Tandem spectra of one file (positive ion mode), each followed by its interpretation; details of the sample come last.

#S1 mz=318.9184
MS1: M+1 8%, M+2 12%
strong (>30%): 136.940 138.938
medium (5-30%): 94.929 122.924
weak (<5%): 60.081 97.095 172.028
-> Likely inorganic or metal-containing ion. A better scan would help confirm this. It comes off at 6.9 min. Energy setting: 35.

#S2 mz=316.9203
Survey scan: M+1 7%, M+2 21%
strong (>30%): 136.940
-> Reads as salt cluster ion (C4H9O8PNaK2+). It comes off at 6.9 min. Energy setting: 35.

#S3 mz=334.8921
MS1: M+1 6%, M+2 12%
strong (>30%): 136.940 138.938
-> Likely inorganic or metal-containing ion. It comes off at 6.9 min. Energy setting: 35.

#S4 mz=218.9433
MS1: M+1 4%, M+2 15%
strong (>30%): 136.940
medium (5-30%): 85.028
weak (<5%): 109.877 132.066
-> Likely inorganic or metal-containing ion. It comes off at 6.9 min. Energy setting: 35.

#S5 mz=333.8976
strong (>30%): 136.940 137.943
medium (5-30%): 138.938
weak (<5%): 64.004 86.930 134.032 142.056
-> Likely inorganic or metal-containing ion. It comes off at 6.9 min. Energy setting: 35.

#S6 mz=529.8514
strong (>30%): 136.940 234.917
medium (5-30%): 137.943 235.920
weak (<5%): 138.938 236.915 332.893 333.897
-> Likely inorganic or metal-containing ion. It comes off at 6.9 min. Energy setting: 35.

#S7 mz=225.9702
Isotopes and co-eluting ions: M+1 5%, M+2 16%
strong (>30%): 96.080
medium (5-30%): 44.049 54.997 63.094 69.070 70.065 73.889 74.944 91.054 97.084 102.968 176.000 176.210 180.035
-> Formula: undetermined. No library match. It comes off at 7.0 min. Energy setting: 35.

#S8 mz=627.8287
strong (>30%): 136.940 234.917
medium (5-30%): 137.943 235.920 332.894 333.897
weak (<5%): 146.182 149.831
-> Likely inorganic or metal-containing ion. It comes off at 6.9 min. Energy setting: 35.

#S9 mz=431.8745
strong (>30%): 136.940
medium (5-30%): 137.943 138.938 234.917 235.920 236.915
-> Likely inorganic or metal-containing ion. It comes off at 6.9 min. Energy setting: 35.

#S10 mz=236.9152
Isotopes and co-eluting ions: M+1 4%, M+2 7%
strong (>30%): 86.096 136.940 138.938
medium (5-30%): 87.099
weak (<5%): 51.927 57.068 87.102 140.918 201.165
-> Mass differences fit H3PO4 to 138.938. Formula: undetermined. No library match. It comes off at 6.9 min. Energy setting: 35.

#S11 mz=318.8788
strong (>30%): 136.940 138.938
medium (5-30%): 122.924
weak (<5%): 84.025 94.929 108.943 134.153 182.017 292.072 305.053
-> Likely inorganic or metal-containing ion. The spectrum may be mixed. It comes off at 6.9 min. Energy setting: 35.

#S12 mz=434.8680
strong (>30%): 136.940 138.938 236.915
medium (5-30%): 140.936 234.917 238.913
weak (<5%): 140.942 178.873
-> Likely inorganic or metal-containing ion. It comes off at 6.9 min. Energy setting: 35.

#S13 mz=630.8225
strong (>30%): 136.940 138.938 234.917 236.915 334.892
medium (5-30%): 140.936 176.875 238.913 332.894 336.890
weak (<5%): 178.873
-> Likely inorganic or metal-containing ion. It comes off at 6.9 min. Energy setting: 35.

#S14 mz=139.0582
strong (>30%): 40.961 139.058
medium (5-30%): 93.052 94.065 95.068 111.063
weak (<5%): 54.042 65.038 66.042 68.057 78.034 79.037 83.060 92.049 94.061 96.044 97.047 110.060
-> The ion is C7H8NO2+. The selected precursor is its M+1 isotope peak. The spectrum may be mixed. It comes off at 7.0 min. Energy setting: 35.

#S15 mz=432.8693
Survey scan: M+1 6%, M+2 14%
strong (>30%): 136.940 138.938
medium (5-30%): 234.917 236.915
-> Likely inorganic or metal-containing ion. It comes off at 6.9 min. Energy setting: 35.

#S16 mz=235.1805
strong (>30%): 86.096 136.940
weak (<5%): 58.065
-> C14H23N2O+; most likely C14H22N2O as [M+H]+. No structure assigned. Some main peaks are unassigned, so the spectrum may be mixed. The spectrum may be mixed. It comes off at 6.9 min. Energy setting: 35.

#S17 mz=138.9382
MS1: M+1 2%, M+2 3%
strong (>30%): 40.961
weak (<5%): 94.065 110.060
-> Tentative composition C3HNaOPS+. Possibly formed in the source. Some main peaks are unassigned, so the spectrum may be mixed. It comes off at 6.9 min. Energy setting: 35.

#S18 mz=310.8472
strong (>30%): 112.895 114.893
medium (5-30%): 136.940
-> Likely inorganic or metal-containing ion. It comes off at 6.9 min. Energy setting: 35.

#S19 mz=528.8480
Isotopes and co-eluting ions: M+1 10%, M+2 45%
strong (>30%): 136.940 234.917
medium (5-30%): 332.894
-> Likely inorganic or metal-containing ion. It comes off at 6.9 min. Energy setting: 35.

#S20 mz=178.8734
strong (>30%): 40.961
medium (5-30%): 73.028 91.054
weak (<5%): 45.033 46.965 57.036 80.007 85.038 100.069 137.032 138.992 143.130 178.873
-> Formula: undetermined. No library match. It comes off at 7.0 min. Energy setting: 35.

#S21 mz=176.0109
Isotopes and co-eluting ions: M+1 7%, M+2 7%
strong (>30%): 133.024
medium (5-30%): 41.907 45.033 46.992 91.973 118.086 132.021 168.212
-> The ion is C7H7KNO2+. Another ion of the same compound would help confirm this. Some main peaks are unassigned, so the spectrum may be mixed. It comes off at 6.9 min. Energy setting: 35.

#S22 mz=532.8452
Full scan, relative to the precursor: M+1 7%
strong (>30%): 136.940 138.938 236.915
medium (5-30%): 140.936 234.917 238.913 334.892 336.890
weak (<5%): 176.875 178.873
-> Likely inorganic or metal-containing ion. It comes off at 6.9 min. Energy setting: 35.

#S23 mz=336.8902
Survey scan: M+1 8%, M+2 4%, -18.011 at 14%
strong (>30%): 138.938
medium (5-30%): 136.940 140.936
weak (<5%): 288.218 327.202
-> Likely inorganic or metal-containing ion. It comes off at 6.9 min. Energy setting: 35.

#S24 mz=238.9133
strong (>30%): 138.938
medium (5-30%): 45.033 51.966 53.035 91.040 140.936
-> Likely inorganic or metal-containing ion. It comes off at 6.9 min. Energy setting: 35.

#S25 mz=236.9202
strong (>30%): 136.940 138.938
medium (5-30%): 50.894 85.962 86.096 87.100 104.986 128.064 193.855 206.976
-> Likely inorganic or metal-containing ion. The spectrum may be mixed. It comes off at 6.9 min. Energy setting: 35.

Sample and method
Species: Homo sapiens
Acquired on: Thermo Orbitrap Fusion Lumos Tribrid
Study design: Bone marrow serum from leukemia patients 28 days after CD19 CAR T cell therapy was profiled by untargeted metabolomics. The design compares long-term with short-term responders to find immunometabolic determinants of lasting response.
Method: HILIC positive
Clinical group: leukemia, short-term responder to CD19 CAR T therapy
Time: day 28 after CAR T infusion
Treatment: CD19 CAR T cell therapy
Material: bone marrow serum
Project: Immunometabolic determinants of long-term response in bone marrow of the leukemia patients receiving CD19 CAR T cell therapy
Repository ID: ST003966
